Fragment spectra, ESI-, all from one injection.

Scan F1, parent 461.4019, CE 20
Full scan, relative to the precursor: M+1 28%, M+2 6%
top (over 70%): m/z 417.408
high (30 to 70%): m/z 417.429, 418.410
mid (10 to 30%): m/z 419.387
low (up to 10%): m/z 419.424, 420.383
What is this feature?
Likely formula C30H54O3 ([M-H]-, ion C30H53O3-). A better scan would help confirm this. Confidence 0.91. RT 5.1 min.
Possible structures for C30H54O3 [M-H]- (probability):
CCCCCCCCCCCCCCCCCCCCCCCCCc1cc(O)cc(=O)o1 (in silico): 0.17
not listed: 0.83

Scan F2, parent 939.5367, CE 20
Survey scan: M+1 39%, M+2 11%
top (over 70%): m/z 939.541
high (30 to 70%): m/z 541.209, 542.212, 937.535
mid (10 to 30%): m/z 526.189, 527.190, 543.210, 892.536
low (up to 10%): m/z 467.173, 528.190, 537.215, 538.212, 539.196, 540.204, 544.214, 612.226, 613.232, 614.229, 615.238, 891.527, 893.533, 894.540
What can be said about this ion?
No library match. Formula: undetermined. Precursor loses CH2O2 to 893.533, CH4S to 891.527. RT 5.3 min.

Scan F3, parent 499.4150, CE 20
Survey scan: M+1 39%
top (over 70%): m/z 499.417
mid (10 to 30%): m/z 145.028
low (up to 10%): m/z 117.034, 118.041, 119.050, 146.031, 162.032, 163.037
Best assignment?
Fragment formulas: 145.028 C9H5O2-, 119.050 C8H7O-, 117.034 C8H5O-. [M-H]- of C33H56O3; probably tetracosyl 3-(4-hydroxyphenyl)prop-2-enoate, CCCCCCCCCCCCCCCCCCCCCCCCOC(=O)C=Cc1ccc(O)cc1 or a near isomer. Class: Cinnamic acids and derivatives. Confidence 0.76. RT 5.4 min.
Possible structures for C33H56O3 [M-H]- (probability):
tetracosyl 3-(4-hydroxyphenyl)prop-2-enoate, CCCCCCCCCCCCCCCCCCCCCCCCOC(=O)C=Cc1ccc(O)cc1: 0.76
not listed: 0.24

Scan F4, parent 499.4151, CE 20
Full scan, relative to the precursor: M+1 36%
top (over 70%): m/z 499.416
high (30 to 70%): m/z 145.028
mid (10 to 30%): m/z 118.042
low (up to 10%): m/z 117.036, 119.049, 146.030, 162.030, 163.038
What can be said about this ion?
Peaks explained: 163.038 C9H7O3-, 145.028 C9H5O2-, 119.049 C8H7O-, 117.036 C8H5O-. [M-H]- of C33H56O3; probably tetracosyl 3-(4-hydroxyphenyl)prop-2-enoate, CCCCCCCCCCCCCCCCCCCCCCCCOC(=O)C=Cc1ccc(O)cc1 or a near isomer. Class: Cinnamic acids and derivatives. Confidence 0.76. RT 5.4 min.
Possible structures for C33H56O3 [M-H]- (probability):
tetracosyl 3-(4-hydroxyphenyl)prop-2-enoate, CCCCCCCCCCCCCCCCCCCCCCCCOC(=O)C=Cc1ccc(O)cc1: 0.76
not listed: 0.24

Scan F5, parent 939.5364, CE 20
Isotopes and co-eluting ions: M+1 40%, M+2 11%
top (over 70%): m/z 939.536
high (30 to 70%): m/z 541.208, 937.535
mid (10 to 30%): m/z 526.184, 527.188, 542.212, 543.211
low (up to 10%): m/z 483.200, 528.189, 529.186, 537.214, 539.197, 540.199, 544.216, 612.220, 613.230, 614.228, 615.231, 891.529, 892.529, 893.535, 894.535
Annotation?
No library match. Formula: undetermined. Precursor loses CH2O2 to 893.535, CH4S to 891.529. RT 5.2 min.

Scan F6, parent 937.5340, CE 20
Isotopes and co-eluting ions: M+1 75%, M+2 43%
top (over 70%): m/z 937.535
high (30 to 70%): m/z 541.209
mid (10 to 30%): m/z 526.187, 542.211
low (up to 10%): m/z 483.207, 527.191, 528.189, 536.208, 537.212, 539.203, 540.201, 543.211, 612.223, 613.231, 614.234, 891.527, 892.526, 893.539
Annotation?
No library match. Formula: undetermined. Precursor loses CO2 to 893.539, CH2O2 to 891.527. RT 5.2 min.

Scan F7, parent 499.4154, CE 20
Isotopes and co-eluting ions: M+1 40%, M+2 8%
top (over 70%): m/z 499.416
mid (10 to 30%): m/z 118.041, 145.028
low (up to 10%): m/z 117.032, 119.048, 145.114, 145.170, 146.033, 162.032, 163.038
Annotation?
[M-H]- of C33H56O3; a weak lead is tetracosyl 3-(4-hydroxyphenyl)prop-2-enoate, CCCCCCCCCCCCCCCCCCCCCCCCOC(=O)C=Cc1ccc(O)cc1 or something close to it. Class: Cinnamic acids and derivatives. A better scan would help confirm this. Confidence 0.69. RT 5.4 min.
Possible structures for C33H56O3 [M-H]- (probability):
tetracosyl 3-(4-hydroxyphenyl)prop-2-enoate, CCCCCCCCCCCCCCCCCCCCCCCCOC(=O)C=Cc1ccc(O)cc1: 0.69
not listed: 0.31

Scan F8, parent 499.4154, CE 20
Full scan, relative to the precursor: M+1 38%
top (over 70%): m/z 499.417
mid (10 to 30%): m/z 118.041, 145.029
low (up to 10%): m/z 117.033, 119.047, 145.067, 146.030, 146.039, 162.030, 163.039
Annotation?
[M-H]- of C33H56O3; probably tetracosyl 3-(4-hydroxyphenyl)prop-2-enoate, CCCCCCCCCCCCCCCCCCCCCCCCOC(=O)C=Cc1ccc(O)cc1 or a near isomer. Class: Cinnamic acids and derivatives. Confidence 0.76. RT 5.4 min.
Possible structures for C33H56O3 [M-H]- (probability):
tetracosyl 3-(4-hydroxyphenyl)prop-2-enoate, CCCCCCCCCCCCCCCCCCCCCCCCOC(=O)C=Cc1ccc(O)cc1: 0.76
not listed: 0.24

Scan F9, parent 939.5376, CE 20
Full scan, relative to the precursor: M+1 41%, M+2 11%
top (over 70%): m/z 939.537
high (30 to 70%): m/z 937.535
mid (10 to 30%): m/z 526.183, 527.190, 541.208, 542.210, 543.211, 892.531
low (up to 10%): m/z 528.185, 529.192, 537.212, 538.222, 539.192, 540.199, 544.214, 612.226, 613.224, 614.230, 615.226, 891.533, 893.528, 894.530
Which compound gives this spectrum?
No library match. Formula: undetermined. Precursor loses CH2O2 to 893.528, CH4S to 891.533. RT 5.3 min.

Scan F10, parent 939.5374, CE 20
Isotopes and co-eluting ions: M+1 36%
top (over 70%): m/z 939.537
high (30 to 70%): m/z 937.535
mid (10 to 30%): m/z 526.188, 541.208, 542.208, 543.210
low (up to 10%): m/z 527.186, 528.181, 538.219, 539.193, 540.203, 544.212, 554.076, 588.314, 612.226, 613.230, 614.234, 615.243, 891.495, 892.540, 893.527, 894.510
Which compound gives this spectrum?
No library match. Formula: undetermined. Precursor loses CH3NO to 894.510, CH2O2 to 893.527. RT 5.3 min.

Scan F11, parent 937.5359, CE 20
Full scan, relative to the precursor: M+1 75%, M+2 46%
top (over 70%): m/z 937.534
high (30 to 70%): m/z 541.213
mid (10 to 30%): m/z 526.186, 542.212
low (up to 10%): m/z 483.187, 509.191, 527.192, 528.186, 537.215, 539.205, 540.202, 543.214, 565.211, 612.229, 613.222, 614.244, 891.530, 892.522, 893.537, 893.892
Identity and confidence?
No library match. Formula: undetermined. Precursor loses CH3NO to 892.522, CH2O2 to 891.530. RT 5.3 min.

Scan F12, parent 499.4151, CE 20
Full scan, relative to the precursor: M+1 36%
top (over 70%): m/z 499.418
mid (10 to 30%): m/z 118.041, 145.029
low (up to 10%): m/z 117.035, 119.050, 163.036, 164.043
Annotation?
Main product ions: 145.029 C9H5O2-, 119.050 C8H7O-, 117.035 C8H5O-. [M-H]- of C33H56O3; probably tetracosyl 3-(4-hydroxyphenyl)prop-2-enoate, CCCCCCCCCCCCCCCCCCCCCCCCOC(=O)C=Cc1ccc(O)cc1 or a near isomer. Class: Cinnamic acids and derivatives. Confidence 0.76. RT 5.4 min.
Possible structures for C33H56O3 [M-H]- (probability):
tetracosyl 3-(4-hydroxyphenyl)prop-2-enoate, CCCCCCCCCCCCCCCCCCCCCCCCOC(=O)C=Cc1ccc(O)cc1: 0.76
not listed: 0.24

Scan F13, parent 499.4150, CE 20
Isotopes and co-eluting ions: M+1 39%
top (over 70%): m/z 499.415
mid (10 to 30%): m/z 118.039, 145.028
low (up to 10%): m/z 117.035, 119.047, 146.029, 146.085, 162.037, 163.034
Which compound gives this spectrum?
Ion formula C33H55O3-; adduct and structure open. A better scan would help confirm this. RT 5.3 min.

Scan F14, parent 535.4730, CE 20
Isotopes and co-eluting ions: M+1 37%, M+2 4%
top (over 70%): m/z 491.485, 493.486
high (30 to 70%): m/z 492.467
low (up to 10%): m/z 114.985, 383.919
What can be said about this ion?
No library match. Formula: undetermined. Precursor loses HNCO to 492.467, CO2 to 491.485. RT 5.4 min.

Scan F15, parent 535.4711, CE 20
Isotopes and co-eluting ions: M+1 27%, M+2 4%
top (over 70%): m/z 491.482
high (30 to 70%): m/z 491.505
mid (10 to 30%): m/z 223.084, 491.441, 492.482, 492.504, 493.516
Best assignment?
Assigned ions: 491.482 C33H63O2-, 491.441 C32H59O3-. Tentative composition C34H63O4-. Confidence 0.65. RT 5.4 min.

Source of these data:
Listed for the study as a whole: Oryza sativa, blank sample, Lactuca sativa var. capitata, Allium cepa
Mass spectrometer: Waters Xevo G2 Q-Tof
Sample metadata: tissue: leaf, stem; organism: Lindera praecox
Data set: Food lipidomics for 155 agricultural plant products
